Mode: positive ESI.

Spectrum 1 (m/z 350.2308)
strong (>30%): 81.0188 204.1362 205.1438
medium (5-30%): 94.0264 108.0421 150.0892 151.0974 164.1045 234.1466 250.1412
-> Tentative composition C18H33NNaO4+. Confidence 0.68. RT 5.2 min.
Assigned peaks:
81.0188 CH5O4+
94.0264 C3H5NNaO+
108.0421 C4H7NNaO+
150.0892 C7H13NNaO+
151.0974 C6H15O4+ loss of C12H18NNa
164.1045 C8H15NNaO+ loss of C10H18O3
204.1362 C11H19NNaO+ loss of C7H14O3
205.1438 C10H21O4+ loss of C8H12NNa
234.1466 C12H21NNaO2+ loss of C6H12O2
250.1412 C12H21NNaO3+ loss of C6H12O

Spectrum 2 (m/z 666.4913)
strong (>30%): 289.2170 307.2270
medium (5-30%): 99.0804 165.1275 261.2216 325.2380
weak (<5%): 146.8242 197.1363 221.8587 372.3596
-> By mass alone: 165.1275 C11H17O+, 99.0804 C6H11O+. Ranked ion formulas (unconfirmed): C36H69NNaO8+ 0.18. RT 4.9 min.

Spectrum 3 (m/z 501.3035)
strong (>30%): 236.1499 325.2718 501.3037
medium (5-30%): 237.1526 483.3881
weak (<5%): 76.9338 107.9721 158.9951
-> Tentative composition C24H46NaO9+. A better scan would help confirm this. RT 5.3 min.

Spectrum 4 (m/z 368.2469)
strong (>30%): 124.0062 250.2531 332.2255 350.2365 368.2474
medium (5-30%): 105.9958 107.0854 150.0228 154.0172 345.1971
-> Mass differences fit H2O to 350.2365, 2 H2O to 332.2255. By mass alone: 107.0854 C8H11+. Ranked ion formulas (unconfirmed): C17H38NO5S+ 0.26. RT 4.2 min.

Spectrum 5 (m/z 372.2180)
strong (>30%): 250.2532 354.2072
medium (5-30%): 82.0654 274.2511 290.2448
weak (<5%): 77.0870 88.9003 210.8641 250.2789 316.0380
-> Ion C17H35NNaO4S+, likely [M+Na]+ of C17H35NO4S; structure open. Another ion of the same compound would help confirm this. Confidence 0.83. RT 4.4 min.
Assigned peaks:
82.0654 C5H8N+
274.2511 C17H33NNa+ loss of H2O4S
290.2448 C17H33NNaO+ loss of H2O3S
354.2072 C17H33NNaO3S+ loss of H2O

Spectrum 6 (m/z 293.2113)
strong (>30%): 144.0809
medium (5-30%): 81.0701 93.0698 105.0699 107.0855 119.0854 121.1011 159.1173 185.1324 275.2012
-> Ion formula C18H29O3+; adduct and structure open. Confidence 1.00. RT 4.1 min.
Assigned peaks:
81.0701 C6H9+
93.0698 C7H9+
105.0699 C8H9+ loss of C10H20O3
107.0855 C8H11+ loss of C10H18O3
119.0854 C9H11+ loss of C9H18O3
121.1011 C9H13+ loss of C9H16O3
159.1173 C12H15+ loss of C6H14O3
275.2012 C18H27O2+ loss of H2O

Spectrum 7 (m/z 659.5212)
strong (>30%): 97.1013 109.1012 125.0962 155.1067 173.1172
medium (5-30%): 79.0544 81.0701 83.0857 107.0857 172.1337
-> Ion C36H71N2O8+, likely [2M+H]+ of C18H35NO4; structure open. Another ion of the same compound would help confirm this. Confidence 0.70. RT 5.9 min.
Assigned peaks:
79.0544 C6H7+
81.0701 C6H9+
83.0857 C6H11+
97.1013 C7H13+
107.0857 C8H11+
109.1012 C8H13+
125.0962 C8H13O+
155.1067 C9H15O2+
172.1337 C9H18NO2+
173.1172 C9H17O3+

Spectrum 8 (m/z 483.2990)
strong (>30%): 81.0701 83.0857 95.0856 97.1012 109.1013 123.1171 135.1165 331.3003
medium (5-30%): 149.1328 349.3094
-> By mass alone: 149.1328 C11H17+, 135.1165 C10H15+, 123.1171 C9H15+, 109.1013 C8H13+, 97.1012 C7H13+, 95.0856 C7H11+, 83.0857 C6H11+, 81.0701 C6H9+. RT 3.7 min.

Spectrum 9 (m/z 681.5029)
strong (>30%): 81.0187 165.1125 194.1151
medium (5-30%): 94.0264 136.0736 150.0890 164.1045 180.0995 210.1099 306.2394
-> Ion C36H70N2NaO8+, likely [2M+Na]+ of C18H35NO4; structure open. Another ion of the same compound would help confirm this. Confidence 0.72. RT 5.8 min.
Assigned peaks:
81.0187 CH5O4+
94.0264 C3H5NNaO+
136.0736 C6H11NNaO+
150.0890 C7H13NNaO+
164.1045 C8H15NNaO+
165.1125 C7H17O4+
180.0995 C8H15NNaO2+
194.1151 C9H17NNaO2+
210.1099 C9H17NNaO3+

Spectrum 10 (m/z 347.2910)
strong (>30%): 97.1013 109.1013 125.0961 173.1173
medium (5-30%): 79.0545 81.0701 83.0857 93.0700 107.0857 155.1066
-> Tentative composition C18H39N2O4+. Confidence 0.56. RT 5.9 min.
Assigned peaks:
79.0545 C6H7+
81.0701 C6H9+
83.0857 C6H11+
93.0700 C7H9+
97.1013 C7H13+
107.0857 C8H11+
109.1013 C8H13+
125.0961 C8H13O+
155.1066 C9H15O2+ loss of C9H24N2O2
173.1173 C9H17O3+ loss of C9H22N2O

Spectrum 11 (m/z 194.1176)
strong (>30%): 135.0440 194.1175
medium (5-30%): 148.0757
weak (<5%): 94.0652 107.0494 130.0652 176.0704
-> Tentatively (4-carboxyphenyl)methyl-trimethylazanium, C[N+](C)(C)Cc1ccc(C(=O)O)cc1 (C11H16NO2, [M]+). Confidence 0.52. RT 2.8 min.
Ranked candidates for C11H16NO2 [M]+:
(4-carboxyphenyl)methyl-trimethylazanium, C[N+](C)(C)Cc1ccc(C(=O)O)cc1: 52%
(3-carboxyphenyl)methyl-trimethylazanium, C[N+](C)(C)Cc1cccc(C(=O)O)c1: 6%
other: 42%
Assigned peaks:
94.0652 C6H8N+ loss of C5H8O2
107.0494 C7H7O+ loss of C4H9NO
135.0440 C8H7O2+ loss of C3H9N
148.0757 C9H10NO+ loss of C2H6O
194.1175 C11H16NO2+ (precursor)

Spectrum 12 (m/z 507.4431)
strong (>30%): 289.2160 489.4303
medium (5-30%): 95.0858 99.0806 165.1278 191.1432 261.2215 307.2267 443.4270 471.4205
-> Mass differences fit CH2O2 + H2O to 443.4270. By mass alone: 165.1278 C11H17O+, 99.0806 C6H11O+, 95.0858 C7H11+. RT 10.7 min.

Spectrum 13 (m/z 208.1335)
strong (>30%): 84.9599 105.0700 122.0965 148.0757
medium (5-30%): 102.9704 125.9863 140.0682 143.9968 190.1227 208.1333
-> Ion formula C12H18NO2+; adduct and structure open. Confidence 1.00. RT 2.8 min.
Assigned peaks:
105.0700 C8H9+ loss of C4H9NO2
122.0965 C8H12N+ loss of C4H6O2
148.0757 C9H10NO+ loss of C3H8O
190.1227 C12H16NO+ loss of H2O
208.1333 C12H18NO2+ (precursor)

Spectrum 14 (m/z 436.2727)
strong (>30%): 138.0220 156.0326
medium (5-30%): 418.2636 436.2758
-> Tentative composition C21H42NO6S+. Confidence 0.60. RT 4.8 min.
Assigned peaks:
138.0220 C3H8NO3S+
156.0326 C3H10NO4S+
418.2636 C21H40NO5S+ loss of H2O
436.2758 C21H42NO6S+ (precursor)

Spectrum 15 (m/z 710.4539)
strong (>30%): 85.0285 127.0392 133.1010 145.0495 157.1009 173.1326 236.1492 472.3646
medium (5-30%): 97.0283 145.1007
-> By mass alone: 173.1326 C13H17+, 157.1009 C12H13+, 145.1007 C11H13+, 145.0495 C6H9O4+, 133.1010 C10H13+, 127.0392 C6H7O3+, 97.0283 C5H5O2+, 85.0285 C4H5O2+. Ranked ion formulas (unconfirmed): C44H60N3O5+ 0.15. RT 9.0 min.

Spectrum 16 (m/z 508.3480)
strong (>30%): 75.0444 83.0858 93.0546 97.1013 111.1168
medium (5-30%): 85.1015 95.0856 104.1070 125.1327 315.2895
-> Ranked ion formulas (unconfirmed): C25H50NO9+ 0.82. Assuming C25H50NO9+: main product ions: 315.2895 C19H39O3+, 125.1327 C9H17+, 111.1168 C8H15+, 97.1013 C7H13+, 95.0856 C7H11+, 93.0546 C3H9O3+, 85.1015 C6H13+, 83.0858 C6H11+, 75.0444 C3H7O2+. RT 5.2 min.

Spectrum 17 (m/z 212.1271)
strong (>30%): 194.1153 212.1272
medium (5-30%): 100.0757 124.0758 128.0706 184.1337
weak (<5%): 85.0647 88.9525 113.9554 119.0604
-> Mass differences fit H2O to 194.1153. By mass alone: 128.0706 C6H10NO2+, 124.0758 C7H10NO+, 100.0757 C5H10NO+. RT 2.4 min.

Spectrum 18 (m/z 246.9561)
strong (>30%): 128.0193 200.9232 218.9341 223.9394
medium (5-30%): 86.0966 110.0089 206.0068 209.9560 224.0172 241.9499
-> Likely inorganic or metal-containing ion. Confidence 0.80. RT 0.4 min.

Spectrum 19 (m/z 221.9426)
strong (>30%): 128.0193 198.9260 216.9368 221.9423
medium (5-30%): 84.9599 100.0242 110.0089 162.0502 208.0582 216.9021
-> Likely metal adduct ion. Confidence 0.58. RT 0.4 min.

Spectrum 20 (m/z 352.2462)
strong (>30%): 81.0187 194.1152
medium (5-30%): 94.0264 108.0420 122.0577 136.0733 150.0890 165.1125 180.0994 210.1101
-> Ion C18H35NNaO4+, likely [M+Na]+ of C18H35NO4; structure open. Confidence 0.78. RT 5.9 min.
Ranked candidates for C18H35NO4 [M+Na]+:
CCCCCCCCC1OOC(CCCCCCCC(N)=O)O1 (in silico): 19%
other: 81%
Assigned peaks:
81.0187 CH5O4+
94.0264 C3H5NNaO+
108.0420 C4H7NNaO+
122.0577 C5H9NNaO+
136.0733 C6H11NNaO+
150.0890 C7H13NNaO+
165.1125 C7H17O4+ loss of C11H18NNa
180.0994 C8H15NNaO2+ loss of C10H20O2
194.1152 C9H17NNaO2+ loss of C9H18O2
210.1101 C9H17NNaO3+ loss of C9H18O

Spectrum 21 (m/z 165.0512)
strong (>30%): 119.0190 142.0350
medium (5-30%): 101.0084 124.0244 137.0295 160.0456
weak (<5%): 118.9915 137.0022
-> Probably not a sample metabolite as such: magnesium adduct ion, MgC6H9N2O2+. Confidence 0.94. RT 0.3 min.

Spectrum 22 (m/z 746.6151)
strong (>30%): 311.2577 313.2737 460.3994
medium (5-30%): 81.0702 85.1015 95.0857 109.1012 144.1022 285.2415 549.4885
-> By mass alone: 144.1022 C7H14NO2+, 109.1012 C8H13+, 95.0857 C7H11+, 85.1015 C6H13+, 81.0702 C6H9+. RT 11.1 min.

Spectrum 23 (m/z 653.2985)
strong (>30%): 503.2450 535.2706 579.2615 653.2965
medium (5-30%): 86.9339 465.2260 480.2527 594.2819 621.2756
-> Ion C37H41N4O7+, likely [M+H]+ of C37H40N4O7; structure open. Confidence 0.74. RT 9.0 min.
Ranked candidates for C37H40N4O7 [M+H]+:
CCC1=C(C)C2=NC1=CC1=NC3=C(C4=NC(=CC5=NC(=C2)C(CC)=C5C)C(C)C4CCC(=O)OC)C(OC)(C(=O)OC)OC(=O)C3=C1C (in silico): 12%
C=Cc1c2[nH]c(c1C)C=C1N=C(C(=C(O)C(=O)OC)C3=NC(=CC4=NC(=C2)C(C)=C4CC)C(C)=C3C(=O)OC)C(CCC(=O)OC)C1C: 4%
other: 84%
Assigned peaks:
480.2527 C32H34NO3+ loss of C5H7N3O4
503.2450 C32H31N4O2+ loss of C5H10O5
579.2615 C34H35N4O5+ loss of C3H6O2
594.2819 C35H38N4O5+•
653.2965 C37H41N4O7+ (precursor)

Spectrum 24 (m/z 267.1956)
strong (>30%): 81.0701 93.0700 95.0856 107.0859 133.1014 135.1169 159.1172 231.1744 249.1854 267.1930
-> Ion formula C16H27O3+; adduct and structure open. Confidence 0.99. RT 3.8 min.
Assigned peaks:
81.0701 C6H9+ loss of C10H18O3
93.0700 C7H9+ loss of C9H18O3
95.0856 C7H11+ loss of C9H16O3
107.0859 C8H11+ loss of C8H16O3
133.1014 C10H13+ loss of C6H14O3
135.1169 C10H15+ loss of C6H12O3
231.1744 C16H23O+ loss of 2 H2O
249.1854 C16H25O2+ loss of H2O
267.1930 C16H27O3+ (precursor)

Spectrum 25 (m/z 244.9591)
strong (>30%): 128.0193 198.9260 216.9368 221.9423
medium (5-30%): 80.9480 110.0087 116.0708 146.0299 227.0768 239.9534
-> Likely inorganic or metal-containing ion. Confidence 0.80. RT 0.4 min.

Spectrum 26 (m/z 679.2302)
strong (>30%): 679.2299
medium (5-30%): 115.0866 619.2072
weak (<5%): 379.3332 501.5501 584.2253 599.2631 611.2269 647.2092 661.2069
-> Mass differences fit HPO3 to 599.2631. By mass alone: 115.0866 C5H11N2O+. RT 9.5 min.

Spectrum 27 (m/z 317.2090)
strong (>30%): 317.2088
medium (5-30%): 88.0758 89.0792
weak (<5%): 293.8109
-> Ion formula C18H30NaO3+; adduct and structure open. Another ion of the same compound would help confirm this. RT 5.1 min.

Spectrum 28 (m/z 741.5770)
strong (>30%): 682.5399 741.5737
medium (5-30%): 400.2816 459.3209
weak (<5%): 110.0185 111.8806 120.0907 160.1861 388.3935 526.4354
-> Ranked ion formulas (unconfirmed): C45H77N2O6+ 0.08. RT 11.9 min.

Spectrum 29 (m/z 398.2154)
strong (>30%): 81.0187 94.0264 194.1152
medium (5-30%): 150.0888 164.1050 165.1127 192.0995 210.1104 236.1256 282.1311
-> Ranked ion formulas (unconfirmed): C18H33NNaO7+ 0.25. RT 5.0 min.

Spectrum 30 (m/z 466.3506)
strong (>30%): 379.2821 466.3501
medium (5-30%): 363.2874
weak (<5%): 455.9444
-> Tentative composition C25H49NNaO5+. Confidence 0.65. RT 4.8 min.
Assigned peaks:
363.2874 C21H40NaO3+ loss of C4H9NO2
379.2821 C21H40NaO4+ loss of C4H9NO
466.3501 C25H49NNaO5+ (precursor)

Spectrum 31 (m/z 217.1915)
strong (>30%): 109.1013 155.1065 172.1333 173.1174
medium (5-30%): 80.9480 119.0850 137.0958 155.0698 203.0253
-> Possibly a dimer of the ion at 109.1013. Mass differences fit C2H7N to 172.1333. By mass alone: 172.1333 C9H18NO2+, 109.1013 C8H13+. RT 2.5 min.

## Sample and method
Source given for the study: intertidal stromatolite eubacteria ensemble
Instrument: Q Exactive
Preparation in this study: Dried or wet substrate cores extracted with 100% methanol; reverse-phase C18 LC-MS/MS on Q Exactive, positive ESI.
Core depth: bottom
Method: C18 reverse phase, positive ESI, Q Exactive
Time: day 2
Setting: Middle of pool
Material: stromatolite substrate core
Extract: methanol (100%)
Study: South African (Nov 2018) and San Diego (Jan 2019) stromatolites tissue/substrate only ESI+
